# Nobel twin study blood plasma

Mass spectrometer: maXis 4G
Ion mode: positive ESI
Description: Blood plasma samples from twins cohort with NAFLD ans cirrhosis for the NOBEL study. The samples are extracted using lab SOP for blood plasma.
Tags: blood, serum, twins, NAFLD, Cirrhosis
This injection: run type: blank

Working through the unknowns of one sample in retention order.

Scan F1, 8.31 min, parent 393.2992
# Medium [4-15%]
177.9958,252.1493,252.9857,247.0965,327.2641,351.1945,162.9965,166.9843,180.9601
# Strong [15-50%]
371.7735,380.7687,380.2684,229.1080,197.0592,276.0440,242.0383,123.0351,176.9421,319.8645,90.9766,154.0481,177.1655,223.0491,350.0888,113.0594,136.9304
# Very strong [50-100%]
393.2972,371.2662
Ion formula probably C22H42NaO4+. Another ion of the same compound would help confirm this. Some main peaks are unassigned, so the spectrum may be mixed.

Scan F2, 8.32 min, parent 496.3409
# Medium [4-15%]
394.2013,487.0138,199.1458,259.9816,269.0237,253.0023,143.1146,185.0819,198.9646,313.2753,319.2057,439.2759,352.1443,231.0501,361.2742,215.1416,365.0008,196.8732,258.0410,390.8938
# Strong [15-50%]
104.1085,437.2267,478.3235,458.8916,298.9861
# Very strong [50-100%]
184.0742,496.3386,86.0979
Ion formula C24H51NO7P+; adduct and structure open.

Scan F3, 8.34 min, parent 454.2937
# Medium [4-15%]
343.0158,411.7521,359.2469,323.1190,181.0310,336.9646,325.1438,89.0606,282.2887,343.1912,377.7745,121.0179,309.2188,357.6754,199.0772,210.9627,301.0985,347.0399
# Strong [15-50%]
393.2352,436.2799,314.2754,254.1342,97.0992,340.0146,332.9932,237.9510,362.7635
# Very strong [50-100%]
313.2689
Ion formula probably C21H45NO7P+. Some main peaks are unassigned, so the spectrum may be mixed.

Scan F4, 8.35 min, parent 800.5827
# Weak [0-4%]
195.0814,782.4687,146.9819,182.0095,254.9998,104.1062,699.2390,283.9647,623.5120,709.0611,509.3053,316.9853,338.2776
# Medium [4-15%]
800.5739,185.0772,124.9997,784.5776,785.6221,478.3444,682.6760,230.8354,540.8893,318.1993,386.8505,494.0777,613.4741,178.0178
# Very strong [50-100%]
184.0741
Probably PC 36:3;O, C44H82NO9P, as [M+H]+.
Peaks:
- 800.5739 C44H83NO9P+ precursor
- 478.3444 C28H49NO3P+
- 184.0741 C5H15NO4P+
- 124.9997 C2H6O4P+

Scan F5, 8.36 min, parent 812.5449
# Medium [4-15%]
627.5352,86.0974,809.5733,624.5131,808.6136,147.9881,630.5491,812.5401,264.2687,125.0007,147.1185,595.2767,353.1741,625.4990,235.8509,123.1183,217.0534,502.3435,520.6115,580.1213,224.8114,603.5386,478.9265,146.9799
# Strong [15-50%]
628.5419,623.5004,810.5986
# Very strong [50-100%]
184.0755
Probably PC 36:5;O2, C44H78NO10P, as [M+H]+.
Peaks:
- 812.5401 C44H79NO10P+ precursor
- 628.5419 C37H75NO4P+ loss of C7H4O6
- 627.5352 C41H71O4+ loss of C3H8NO6P
- 624.5131 C37H71NO4P+ loss of C7H8O6
- 502.3435 C30H49NO3P+
- 264.2687 C18H34N+
- 184.0755 C12H10NO+
- 147.9881 C3H2NO6+
- 125.0007 C2H6O4P+

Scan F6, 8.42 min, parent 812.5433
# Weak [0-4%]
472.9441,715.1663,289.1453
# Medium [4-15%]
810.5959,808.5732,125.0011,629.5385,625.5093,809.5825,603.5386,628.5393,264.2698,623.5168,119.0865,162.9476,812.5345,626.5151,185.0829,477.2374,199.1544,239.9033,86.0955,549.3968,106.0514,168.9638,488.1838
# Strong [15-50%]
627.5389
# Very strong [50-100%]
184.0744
Ion formula C44H79NO10P+; adduct and structure open.

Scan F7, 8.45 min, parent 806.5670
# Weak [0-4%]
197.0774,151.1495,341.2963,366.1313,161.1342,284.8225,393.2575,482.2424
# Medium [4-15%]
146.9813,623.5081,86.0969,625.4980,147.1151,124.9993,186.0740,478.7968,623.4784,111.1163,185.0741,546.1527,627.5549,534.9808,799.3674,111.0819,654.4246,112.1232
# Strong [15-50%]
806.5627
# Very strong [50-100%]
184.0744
Ion formula C46H81NO8P+; adduct and structure open.

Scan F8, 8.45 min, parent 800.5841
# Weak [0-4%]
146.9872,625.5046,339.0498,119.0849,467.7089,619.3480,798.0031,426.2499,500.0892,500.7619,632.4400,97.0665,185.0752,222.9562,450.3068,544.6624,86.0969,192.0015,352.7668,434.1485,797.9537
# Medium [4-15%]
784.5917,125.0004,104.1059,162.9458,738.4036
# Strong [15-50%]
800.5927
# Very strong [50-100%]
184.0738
A weak lead: PC 36:3;O, C44H82NO9P, [M+H]+. This scan alone may not settle the call.
Peaks:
- 184.0738 C5H15NO4P+
- 125.0004 C2H6O4P+
